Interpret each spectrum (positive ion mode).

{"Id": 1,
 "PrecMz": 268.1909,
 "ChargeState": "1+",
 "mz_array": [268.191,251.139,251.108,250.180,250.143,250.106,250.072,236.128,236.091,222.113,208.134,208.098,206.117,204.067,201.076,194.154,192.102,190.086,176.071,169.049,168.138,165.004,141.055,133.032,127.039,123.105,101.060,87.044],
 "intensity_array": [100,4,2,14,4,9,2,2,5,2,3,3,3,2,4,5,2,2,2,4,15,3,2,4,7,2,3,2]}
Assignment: Mass differences fit H2O to 250.180. Fragment formulas: 250.180 C15H24NO2+, 194.154 C12H20NO+, 168.138 C10H18NO+, 127.039 C6H7O3+. Composition C15H26NO3+; not identified further. Observed at 3.4 min.

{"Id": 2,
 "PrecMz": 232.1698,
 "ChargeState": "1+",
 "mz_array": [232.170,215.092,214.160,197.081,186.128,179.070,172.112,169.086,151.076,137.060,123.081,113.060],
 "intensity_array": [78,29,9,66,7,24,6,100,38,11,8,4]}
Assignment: Best ion formula, uncertain: C15H22NO+. Much of the strong signal is not assigned to this ion. Observed at 3.5 min.

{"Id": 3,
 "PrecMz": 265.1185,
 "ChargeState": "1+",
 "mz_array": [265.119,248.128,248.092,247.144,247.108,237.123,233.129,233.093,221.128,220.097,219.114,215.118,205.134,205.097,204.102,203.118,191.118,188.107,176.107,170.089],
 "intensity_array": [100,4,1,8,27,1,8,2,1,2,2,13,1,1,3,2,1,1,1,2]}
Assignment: Mass differences fit H2O to 247.108. Composition C13H17N2O4+; not identified further. Observed at 3.6 min.

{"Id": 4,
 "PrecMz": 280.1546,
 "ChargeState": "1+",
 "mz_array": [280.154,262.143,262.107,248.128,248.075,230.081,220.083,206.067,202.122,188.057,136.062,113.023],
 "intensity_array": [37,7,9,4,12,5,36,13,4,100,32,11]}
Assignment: Composition C15H22NO4+; not identified further. This scan alone may not settle the call. Observed at 3.6 min.

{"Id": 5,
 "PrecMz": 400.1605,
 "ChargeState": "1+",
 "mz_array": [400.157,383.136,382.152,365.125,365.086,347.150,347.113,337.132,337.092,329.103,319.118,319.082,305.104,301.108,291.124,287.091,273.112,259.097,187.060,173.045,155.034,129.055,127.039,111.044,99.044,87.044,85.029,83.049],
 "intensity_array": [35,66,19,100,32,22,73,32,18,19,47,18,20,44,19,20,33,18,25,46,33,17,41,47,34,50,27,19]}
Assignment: Ion C18H26NO9+, likely [M+NH4]+ of C18H22O9; structure open. Confidence 0.97. Observed at 3.7 min.

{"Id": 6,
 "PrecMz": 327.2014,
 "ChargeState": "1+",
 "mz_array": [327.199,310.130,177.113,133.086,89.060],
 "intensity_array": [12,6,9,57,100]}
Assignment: Tentatively heptaethylene glycol, OCCOCCOCCOCCOCCOCCOCCO or a related isomer (C14H30O8, [M+H]+). Confidence 0.68. Observed at 3.7 min.
Ranked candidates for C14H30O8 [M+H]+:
heptaethylene glycol, OCCOCCOCCOCCOCCOCCOCCO (14%)
not listed (86%)

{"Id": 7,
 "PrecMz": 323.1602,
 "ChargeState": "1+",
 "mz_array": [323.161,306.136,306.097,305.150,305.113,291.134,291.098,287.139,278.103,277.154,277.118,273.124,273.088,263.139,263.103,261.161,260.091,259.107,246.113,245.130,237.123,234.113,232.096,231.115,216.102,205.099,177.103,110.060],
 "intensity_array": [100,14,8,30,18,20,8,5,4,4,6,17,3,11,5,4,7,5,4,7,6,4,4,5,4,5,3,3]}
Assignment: Mass differences fit H2O to 305.150, CH4O to 291.134, C2H6O to 277.118, C2H4O2 to 263.139. Best ion formula, uncertain: C16H23N2O5+. Confidence 0.81. Observed at 3.8 min.

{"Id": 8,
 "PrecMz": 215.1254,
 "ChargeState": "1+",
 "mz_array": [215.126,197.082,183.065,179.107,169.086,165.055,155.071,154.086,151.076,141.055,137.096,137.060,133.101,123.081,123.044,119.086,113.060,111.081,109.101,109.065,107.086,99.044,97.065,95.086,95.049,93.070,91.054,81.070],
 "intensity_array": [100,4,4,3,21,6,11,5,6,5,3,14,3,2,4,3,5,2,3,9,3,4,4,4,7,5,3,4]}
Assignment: Composition C9H20NaO4+; not identified further. Another ion of the same compound would help confirm this. Observed at 3.9 min.

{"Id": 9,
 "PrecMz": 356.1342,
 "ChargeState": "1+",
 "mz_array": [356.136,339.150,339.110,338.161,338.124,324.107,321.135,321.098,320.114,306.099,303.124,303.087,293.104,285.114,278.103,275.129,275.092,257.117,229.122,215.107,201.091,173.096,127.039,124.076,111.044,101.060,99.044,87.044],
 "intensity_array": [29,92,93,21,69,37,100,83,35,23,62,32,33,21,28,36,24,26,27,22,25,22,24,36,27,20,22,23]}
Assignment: Mass differences fit H2O to 338.124, H2O + NH3 to 321.098, 2 H2O to 320.114. Fragment formulas: 338.124 C16H20NO7+, 321.098 C16H17O7+. Best ion formula, uncertain: C16H22NO8+. Confidence 0.75. Observed at 3.9 min.

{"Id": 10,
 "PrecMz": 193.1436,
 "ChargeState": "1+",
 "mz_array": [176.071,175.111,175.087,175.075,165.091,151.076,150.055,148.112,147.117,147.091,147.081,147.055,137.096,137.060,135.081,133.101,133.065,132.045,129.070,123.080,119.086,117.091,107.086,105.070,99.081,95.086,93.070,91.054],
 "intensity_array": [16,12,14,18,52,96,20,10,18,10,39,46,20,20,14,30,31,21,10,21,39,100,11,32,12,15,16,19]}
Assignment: Assigned ions: 123.080 C8H11O+, 117.091 C6H13O2+, 105.070 C8H9+. Ion C9H21O4+, likely [M+H]+ of C9H20O4; structure open. Observed at 4.0 min.

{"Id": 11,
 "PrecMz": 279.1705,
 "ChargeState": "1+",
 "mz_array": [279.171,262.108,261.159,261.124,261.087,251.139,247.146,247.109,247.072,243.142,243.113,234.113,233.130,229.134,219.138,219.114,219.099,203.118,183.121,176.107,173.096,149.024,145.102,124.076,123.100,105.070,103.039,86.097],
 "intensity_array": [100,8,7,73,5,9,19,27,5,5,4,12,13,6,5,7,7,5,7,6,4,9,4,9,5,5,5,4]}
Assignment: Mass differences fit C2H4 to 251.139, C2H7N to 234.113. Best ion formula, uncertain: C15H23N2O3+. This spectrum alone may not be enough to confirm it. Observed at 4.1 min.

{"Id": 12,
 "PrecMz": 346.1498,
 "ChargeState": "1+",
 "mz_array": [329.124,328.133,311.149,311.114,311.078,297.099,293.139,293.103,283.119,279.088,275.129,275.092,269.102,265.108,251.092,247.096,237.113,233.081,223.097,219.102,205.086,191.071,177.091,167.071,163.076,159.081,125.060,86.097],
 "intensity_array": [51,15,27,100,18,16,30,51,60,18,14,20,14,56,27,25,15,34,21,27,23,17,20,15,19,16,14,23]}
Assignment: Mass differences fit NH3 to 329.124, H2O + NH3 to 311.114. Fragments: 329.124 C15H21O8+, 293.103 C15H17O6+, 283.119 C14H19O6+, 265.108 C14H17O5+. Composition C15H24NO8+; not identified further. Confidence 1.00. Observed at 4.1 min.

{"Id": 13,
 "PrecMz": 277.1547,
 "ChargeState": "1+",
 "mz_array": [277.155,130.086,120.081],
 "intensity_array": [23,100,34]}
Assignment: Fragments: 130.086 C6H12NO2+, 120.081 C8H10N+. Ion C15H21N2O3+, likely [M+H]+ of C15H20N2O3; structure open. Class: Carboxylic acids and derivatives. Confidence 0.87. Observed at 4.2 min.

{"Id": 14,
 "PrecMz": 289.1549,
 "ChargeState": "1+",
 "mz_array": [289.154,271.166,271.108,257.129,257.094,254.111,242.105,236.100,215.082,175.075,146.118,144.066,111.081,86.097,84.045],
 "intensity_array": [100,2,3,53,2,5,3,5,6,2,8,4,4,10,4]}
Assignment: Mass differences fit CH4O to 257.129. Peaks explained: 257.129 C15H17N2O2+, 215.082 C12H11N2O2+, 146.118 C7H16NO2+, 144.066 C6H10NO3+, 111.081 C7H11O+, 86.097 C5H12N+. Ion C16H21N2O3+, likely [M+H]+ of C16H20N2O3; structure open. Confidence 0.73. Observed at 4.3 min.

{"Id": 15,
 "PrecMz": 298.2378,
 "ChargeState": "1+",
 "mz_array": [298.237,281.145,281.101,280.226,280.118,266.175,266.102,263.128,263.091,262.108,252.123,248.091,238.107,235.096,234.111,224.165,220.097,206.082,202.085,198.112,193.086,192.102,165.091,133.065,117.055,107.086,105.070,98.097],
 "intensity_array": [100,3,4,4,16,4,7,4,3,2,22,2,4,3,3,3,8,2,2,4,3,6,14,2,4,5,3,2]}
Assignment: Best ion formula, uncertain: C17H32NO3+. Observed at 4.3 min.

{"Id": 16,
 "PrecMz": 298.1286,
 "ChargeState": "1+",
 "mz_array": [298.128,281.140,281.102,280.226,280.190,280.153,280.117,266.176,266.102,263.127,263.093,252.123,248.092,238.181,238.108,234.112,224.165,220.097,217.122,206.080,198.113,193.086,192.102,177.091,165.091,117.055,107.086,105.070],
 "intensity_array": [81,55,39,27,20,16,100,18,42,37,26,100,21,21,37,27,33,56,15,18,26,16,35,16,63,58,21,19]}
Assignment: Mass differences fit NH3 to 281.102, H2O to 280.117, CH4O to 266.102, CH2O2 to 252.123. Ion C14H20NO6+, likely [M+H]+ of C14H19NO6; structure open. Confidence 0.86. Observed at 4.3 min.

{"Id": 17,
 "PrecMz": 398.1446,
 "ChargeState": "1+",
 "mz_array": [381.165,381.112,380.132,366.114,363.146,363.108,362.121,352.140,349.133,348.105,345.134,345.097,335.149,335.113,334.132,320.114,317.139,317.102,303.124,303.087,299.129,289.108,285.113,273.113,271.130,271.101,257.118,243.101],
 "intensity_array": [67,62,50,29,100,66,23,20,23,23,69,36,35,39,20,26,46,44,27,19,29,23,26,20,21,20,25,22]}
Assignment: Mass differences fit H2O + NH3 to 363.108, CH2O2 to 352.140. Peaks explained: 363.108 C18H19O8+, 345.097 C18H17O7+, 335.113 C17H19O7+, 317.102 C17H17O6+, 303.124 C17H19O5+, 285.113 C17H17O4+. Composition C18H24NO9+; not identified further. Observed at 4.4 min.

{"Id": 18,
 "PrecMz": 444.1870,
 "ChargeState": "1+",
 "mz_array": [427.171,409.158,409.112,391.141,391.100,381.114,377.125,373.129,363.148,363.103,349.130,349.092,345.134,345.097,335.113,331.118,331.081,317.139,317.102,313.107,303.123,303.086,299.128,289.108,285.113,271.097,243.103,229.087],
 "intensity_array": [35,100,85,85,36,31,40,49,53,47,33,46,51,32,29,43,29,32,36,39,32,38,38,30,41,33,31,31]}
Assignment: Ion C20H30NO10+, likely [M+NH4]+ of C20H26O10; structure open. Observed at 4.4 min.

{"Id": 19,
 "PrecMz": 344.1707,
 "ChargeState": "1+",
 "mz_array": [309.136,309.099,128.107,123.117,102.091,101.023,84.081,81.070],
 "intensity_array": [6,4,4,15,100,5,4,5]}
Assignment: Best ion formula, uncertain: C16H26NO7+. Confidence 0.56. Observed at 4.6 min.

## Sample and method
MS platform: Q Exactive
Preparation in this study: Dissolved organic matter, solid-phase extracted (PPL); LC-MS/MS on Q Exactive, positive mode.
Study design: Dissolved organic matter samples were analysed by LC-MS/MS as part of an inter-laboratory comparison. Sample types appear to be A, M and mixtures of A with M at different proportions, with triplicate runs.
This injection: material: dissolved organic matter; method: Q Exactive, positive mode, MS2
Title: DOM Interlab-LCMS Lab1
Accession: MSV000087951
